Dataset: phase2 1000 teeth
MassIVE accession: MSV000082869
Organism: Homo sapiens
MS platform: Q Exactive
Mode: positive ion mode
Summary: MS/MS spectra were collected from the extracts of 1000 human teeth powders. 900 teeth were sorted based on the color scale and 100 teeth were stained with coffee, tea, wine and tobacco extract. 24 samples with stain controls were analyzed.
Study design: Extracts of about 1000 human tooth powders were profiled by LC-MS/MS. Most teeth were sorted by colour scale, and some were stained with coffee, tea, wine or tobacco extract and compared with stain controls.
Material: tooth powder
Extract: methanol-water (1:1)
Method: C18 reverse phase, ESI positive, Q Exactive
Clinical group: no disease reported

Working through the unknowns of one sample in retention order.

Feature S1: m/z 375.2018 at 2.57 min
84.081 (106, C5H10N+), 86.096 (52, C5H12N+), 120.080 (999, C8H10N+), 141.102 (119, C7H13N2O+), 165.102 (47, C9H13N2O+), 211.107 (284, C10H15N2O3+ (loss of C9H12N2O))
Annotation: Ion formula probably C19H27N4O4+. Confidence 0.66.
Chance of each structure for C19H26N4O4 [M+H]+: CC(C)CC1NC(=O)C(CC(=O)NC(Cc2ccccc2)C(N)=O)NC1=O (in silico) (0.13); not listed (0.87)

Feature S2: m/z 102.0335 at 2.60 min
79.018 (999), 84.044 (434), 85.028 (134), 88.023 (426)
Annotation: No annotation.

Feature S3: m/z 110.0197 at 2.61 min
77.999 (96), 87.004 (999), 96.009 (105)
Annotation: Probably not a sample metabolite as such: magnesium adduct ion, MgC2H4N3O+. Confidence 0.92.

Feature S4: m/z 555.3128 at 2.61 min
86.096 (999, C5H12N+), 132.102 (43, C6H14NO2+), 143.118 (54, C7H15N2O+), 171.112 (50, C8H15N2O2+), 189.123 (65, C8H17N2O3+), 302.206 (61, C14H28N3O4+), 339.202 (151), 367.197 (116, C17H27N4O5+ (loss of C8H16N2O3)), 424.218 (100, C19H30N5O6+ (loss of C6H13NO2))
Annotation: Ion C25H43N6O8+, likely [M+H]+ of C25H42N6O8; structure open. Confidence 0.74.

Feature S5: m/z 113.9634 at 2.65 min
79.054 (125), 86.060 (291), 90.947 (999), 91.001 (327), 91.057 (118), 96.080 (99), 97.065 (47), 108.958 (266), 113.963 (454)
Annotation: No annotation.

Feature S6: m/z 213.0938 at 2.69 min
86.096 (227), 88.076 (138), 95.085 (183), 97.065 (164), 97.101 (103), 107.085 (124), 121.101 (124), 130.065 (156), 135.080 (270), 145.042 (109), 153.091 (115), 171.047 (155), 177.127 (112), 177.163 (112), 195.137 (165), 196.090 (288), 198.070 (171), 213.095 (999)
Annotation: Losses from the precursor: C3H6 to 171.047. Low-mass fragments fit 135.080 C9H11O+, 121.101 C9H13+, 107.085 C8H11+, 97.101 C7H13+, 97.065 C6H9O+, 95.085 C7H11+, 88.076 C4H10NO+.

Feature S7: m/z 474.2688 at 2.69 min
81.070 (99, C6H9+), 84.081 (92, C5H10N+), 86.096 (178, C5H12N+), 87.044 (115, C4H7O2+), 89.060 (276, C4H9O2+), 103.039 (150, C4H7O3+), 115.039 (59, C5H7O3+), 120.080 (137, C8H10N+), 123.117 (212, C9H15+), 127.086 (63), 128.107 (67, C7H14NO+), 133.086 (143, C6H13O3+), 146.117 (61, C7H16NO2+), 159.065 (82, C7H11O4+), 220.118 (96, C9H18NO5+), 260.149 (999, C12H22NO5+), 286.163 (73), 474.271 (601, C23H40NO9+ (precursor))
Annotation: Ion C23H40NO9+, likely [M+H]+ of C23H39NO9; structure open. A better scan would help confirm this. Confidence 0.84.
Chance of each structure for C23H39NO9 [M+H]+: COC(=O)CCC(=O)OCCOCCN1C(C)(C)CC(OC(=O)CCC(=O)OC)CC1(C)C (in silico) (0.18); not listed (0.82)

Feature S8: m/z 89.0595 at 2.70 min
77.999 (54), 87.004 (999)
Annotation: Ion formula probably C4H9O2+. A better scan would help confirm this.

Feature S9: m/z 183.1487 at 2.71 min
85.065 (84, C5H9O+ (loss of C5H10N2)), 90.947 (74), 100.075 (110, C5H10NO+ (loss of C5H9N)), 113.963 (301), 131.974 (148), 141.958 (92), 156.138 (999, C9H18NO+ (loss of HCN)), 159.969 (124), 183.149 (151, C10H19N2O+ (precursor))
Annotation: Ion C10H19N2O+, likely [M+H]+ of C10H18N2O; structure open. Confidence 0.89.

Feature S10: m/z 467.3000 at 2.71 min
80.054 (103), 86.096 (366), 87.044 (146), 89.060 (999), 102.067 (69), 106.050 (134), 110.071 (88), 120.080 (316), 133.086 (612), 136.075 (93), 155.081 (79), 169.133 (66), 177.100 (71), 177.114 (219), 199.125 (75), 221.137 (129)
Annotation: Low-mass fragments fit 155.081 C7H11N2O2+, 136.075 C8H10NO+, 133.086 C6H13O3+, 120.080 C8H10N+, 110.071 C5H8N3+, 106.050 C3H8NO3+, 89.060 C4H9O2+, 87.044 C4H7O2+, 86.096 C5H12N+. Commonly read as 133.086 (polyethylene glycol unit), 120.080 (phenylalanine immonium), 89.060 (polyethylene glycol unit), though other structures fit.

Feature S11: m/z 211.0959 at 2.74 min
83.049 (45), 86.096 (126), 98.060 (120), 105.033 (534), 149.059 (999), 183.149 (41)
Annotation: No annotation.

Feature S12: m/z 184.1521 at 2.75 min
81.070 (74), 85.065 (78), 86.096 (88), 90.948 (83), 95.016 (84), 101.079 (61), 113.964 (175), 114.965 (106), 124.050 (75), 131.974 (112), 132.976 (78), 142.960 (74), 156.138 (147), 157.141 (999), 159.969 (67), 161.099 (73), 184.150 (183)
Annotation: Composition C10H19N2O+; not identified further. What was isolated is the M+1 isotope of that ion.

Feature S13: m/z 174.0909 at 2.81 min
91.054 (18, C7H7+ (loss of C4H5NO)), 96.044 (11, C5H6NO+ (loss of C6H6)), 115.054 (6, C9H7+ (loss of C2H5NO)), 118.086 (73), 129.070 (143, C10H9+ (loss of CH3NO)), 131.073 (28), 131.085 (95, C10H11+ (loss of HNCO)), 132.080 (69, C9H10N+ (loss of C2H2O)), 146.096 (24, C10H12N+ (loss of CO)), 156.080 (19, C11H10N+ (loss of H2O)), 157.065 (25, C11H9O+ (loss of NH3)), 159.067 (20, C10H9NO+•), 174.091 (999, C11H12NO+ (precursor))
Annotation: Ion C11H12NO+, likely [M+H]+ of C11H11NO; structure open. Confidence 0.73.

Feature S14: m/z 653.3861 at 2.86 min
84.081 (122, C5H10N+), 86.096 (999, C5H12N+), 110.071 (143, C5H8N3+), 116.070 (186, C5H10NO2+), 120.081 (134, C8H10N+), 127.087 (53, C6H11N2O+), 129.101 (288, C6H13N2O+), 136.075 (127, C8H10NO+), 168.138 (59, C10H18NO+), 171.113 (64, C8H15N2O2+), 173.092 (150, C7H13N2O3+), 183.149 (171, C10H19N2O+), 185.164 (234, C10H21N2O+), 211.145 (60), 213.159 (122, C11H21N2O2+), 229.154 (920, C11H21N2O3+), 357.249 (119, C17H33N4O4+), 425.239 (56, C20H33N4O6+)
Annotation: Ion formula probably C31H53N6O9+. Confidence 0.63.

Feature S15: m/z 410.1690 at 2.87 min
86.096 (160, C5H12N+), 91.054 (44, C7H7+), 116.070 (91, C5H10NO2+), 120.080 (999, C8H10N+), 130.065 (76, C9H8N+), 166.086 (227, C9H12NO2+), 175.086 (143, C10H11N2O+), 203.081 (326, C11H11N2O2+), 245.091 (594, C13H13N2O3+ (loss of C9H11NO2)), 267.147 (79, C17H19N2O+ (loss of C5H5NO4))
Annotation: Ion C22H24N3O5+, likely [M+H]+ of C22H23N3O5; structure open. Confidence 0.80.
Chance of each structure for C22H23N3O5 [M+H]+: O=C(CC1NC(=O)C(Cc2ccccc2)NC1=O)NC(Cc1ccccc1)C(=O)O (in silico) (0.17); not listed (0.83)
